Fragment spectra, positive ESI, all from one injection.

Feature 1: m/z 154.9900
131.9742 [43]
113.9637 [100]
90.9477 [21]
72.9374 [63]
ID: Reads as inorganic or metal-containing ion. Estimated probability 0.80. Observed at 6.9 min.

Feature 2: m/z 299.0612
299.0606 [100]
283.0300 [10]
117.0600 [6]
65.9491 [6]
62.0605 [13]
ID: Ion formula probably C12H16N2O3PS+. Observed at 6.8 min.

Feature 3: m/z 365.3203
365.3202 [100] "C27H41+ (precursor)"
203.1790 [9] "C15H23+ loss of C12H18"
201.1643 [15] "C15H21+ loss of C12H20"
189.1636 [10] "C14H21+ loss of C13H20"
175.1480 [11] "C13H19+ loss of C14H22"
173.1327 [9] "C13H17+ loss of C14H24"
163.1482 [11] "C12H19+"
161.1324 [20] "C12H17+"
159.1165 [12] "C12H15+"
149.1325 [11] "C11H17+"
147.1169 [8] "C11H15+"
135.1167 [10] "C10H15+"
121.1010 [10] "C9H13+"
109.1015 [13] "C8H13+"
107.0853 [11] "C8H11+"
95.0855 [22] "C7H11+"
86.0601 [8]
81.0701 [11] "C6H9+"
ID: Ion formula probably C27H41+. Estimated probability 0.88. Observed at 7.1 min.

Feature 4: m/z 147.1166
147.1168 [100] "C11H15+ (precursor)"
124.0149 [18]
123.9644 [85]
119.0854 [49] "C9H11+ loss of C2H4"
105.9537 [8]
105.0699 [58] "C8H9+ loss of C3H6"
91.0542 [24] "C7H7+ loss of C4H8"
64.9276 [18]
ID: Ion formula probably C11H15+. Estimated probability 0.89. Observed at 6.9 min.

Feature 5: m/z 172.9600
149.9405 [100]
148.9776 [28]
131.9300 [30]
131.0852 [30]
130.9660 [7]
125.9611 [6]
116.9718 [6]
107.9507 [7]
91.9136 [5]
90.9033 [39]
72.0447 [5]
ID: Reads as inorganic or metal-containing ion. Estimated probability 0.80. Observed at 7.1 min.

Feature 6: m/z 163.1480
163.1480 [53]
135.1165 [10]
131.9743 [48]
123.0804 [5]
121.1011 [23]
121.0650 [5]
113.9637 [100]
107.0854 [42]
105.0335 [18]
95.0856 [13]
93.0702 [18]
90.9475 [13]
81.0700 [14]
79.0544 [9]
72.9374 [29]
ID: Ion formula C12H19+; adduct and structure open. A better scan would help confirm this. Observed at 7.0 min.

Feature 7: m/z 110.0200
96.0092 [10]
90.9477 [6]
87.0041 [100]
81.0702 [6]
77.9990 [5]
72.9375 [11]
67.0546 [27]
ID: No formula scored well. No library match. Observed at 6.9 min.

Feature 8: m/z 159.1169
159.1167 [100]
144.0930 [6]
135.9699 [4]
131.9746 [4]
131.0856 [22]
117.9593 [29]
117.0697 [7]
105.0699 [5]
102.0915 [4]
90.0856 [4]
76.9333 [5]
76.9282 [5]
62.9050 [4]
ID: Ion formula C12H15+; adduct and structure open. A better scan would help confirm this. Observed at 6.9 min.

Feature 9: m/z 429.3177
429.3185 [100] "C22H46NaO6+ (precursor)"
149.0966 [21] "C10H13O+"
146.0981 [2]
128.9220 [2]
126.1129 [2]
115.0366 [41] "C3H8NaO3+"
76.0843 [2]
72.9769 [2]
ID: Ion formula C22H46NaO6+; adduct and structure open. A better scan would help confirm this. Estimated probability 0.95. Observed at 6.8 min.

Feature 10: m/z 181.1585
181.1586 [100] "C12H21O+ (precursor)"
163.1482 [38] "C12H19+ loss of H2O"
148.9617 [11]
140.0683 [6]
139.9877 [29]
135.1165 [11] "C10H15+ loss of C2H6O"
121.1010 [31] "C9H13+ loss of C3H8O"
116.9719 [82]
107.0854 [17] "C8H11+ loss of C4H10O"
97.0646 [6] "C6H9O+ loss of C6H12"
95.0857 [25] "C7H11+ loss of C5H10O"
93.0700 [12] "C7H9+ loss of C5H12O"
83.0855 [30] "C6H11+ loss of C6H10O"
81.0701 [55] "C6H9+ loss of C6H12O"
79.0545 [13] "C6H7+ loss of C6H14O"
69.0703 [15] "C5H9+ loss of C7H12O"
69.0338 [19] "C4H5O+ loss of C8H16"
67.0547 [24] "C5H7+ loss of C7H14O"
ID: Ion formula C12H21O+; adduct and structure open. Estimated probability 1.00. Observed at 6.8 min.

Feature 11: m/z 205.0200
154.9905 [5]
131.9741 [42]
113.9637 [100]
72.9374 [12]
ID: Reads as inorganic or metal-containing ion. Estimated probability 0.80. Observed at 7.2 min.

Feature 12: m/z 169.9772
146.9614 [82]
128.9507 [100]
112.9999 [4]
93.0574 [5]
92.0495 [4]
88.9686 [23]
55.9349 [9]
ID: Reads as inorganic or metal-containing ion. Estimated probability 0.80. Observed at 7.1 min.

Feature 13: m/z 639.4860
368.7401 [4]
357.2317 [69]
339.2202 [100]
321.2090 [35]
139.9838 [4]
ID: Ranked ion formulas (unconfirmed): C36H68N2O5P+ (82% of fragment height). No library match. Observed at 7.0 min.

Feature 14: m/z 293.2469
293.2467 [29] "C19H33O2+ (precursor)"
177.1281 [6] "C12H17O+ loss of C7H16O"
173.1325 [9]
163.1490 [6] "C12H19+ loss of C7H14O2"
151.1120 [9] "C10H15O+ loss of C9H18O"
149.1324 [6] "C11H17+ loss of C8H16O2"
137.1325 [9] "C10H17+ loss of C9H16O2"
135.1166 [17] "C10H15+ loss of C9H18O2"
123.1168 [28] "C9H15+ loss of C10H18O2"
121.1011 [7] "C9H13+ loss of C10H20O2"
109.1011 [52] "C8H13+ loss of C11H20O2"
107.0858 [6] "C8H11+ loss of C11H22O2"
95.0855 [100] "C7H11+ loss of C12H22O2"
93.0699 [9] "C7H9+"
81.0701 [89] "C6H9+"
79.0546 [6] "C6H7+"
69.0701 [6] "C5H9+"
67.0546 [61] "C5H7+"
ID: Probably FA 18:3 methyl ester, C19H32O2, as [M+H]+. Estimated probability 0.73. Observed at 7.0 min.

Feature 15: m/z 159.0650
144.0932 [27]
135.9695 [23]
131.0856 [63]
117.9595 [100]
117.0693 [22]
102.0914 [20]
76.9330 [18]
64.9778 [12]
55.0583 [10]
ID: Reads as inorganic or metal-containing ion. A better scan would help confirm this. Estimated probability 0.78. Observed at 6.9 min.

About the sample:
Species: Mus musculus
MS platform: Q Exactive
Study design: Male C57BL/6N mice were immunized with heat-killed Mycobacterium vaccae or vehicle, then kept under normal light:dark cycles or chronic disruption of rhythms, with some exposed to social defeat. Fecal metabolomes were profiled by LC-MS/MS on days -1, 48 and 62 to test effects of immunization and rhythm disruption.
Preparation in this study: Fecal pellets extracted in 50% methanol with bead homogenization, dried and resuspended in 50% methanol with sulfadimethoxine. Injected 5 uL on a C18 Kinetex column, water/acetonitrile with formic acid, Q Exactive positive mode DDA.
Latitude and longitude as deposited: 40.10 N, 107.25 W
Strain: C57BL/6N
Material: feces
Setting: chronic disruption of rhythms
Social defeat: SHC
Treatment: vehicle (borate-buffered saline)
Time: day -1
Method: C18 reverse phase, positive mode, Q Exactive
Project: ONR Primary - Stool
Tags: GNPS, stool, sleep, metabolomics
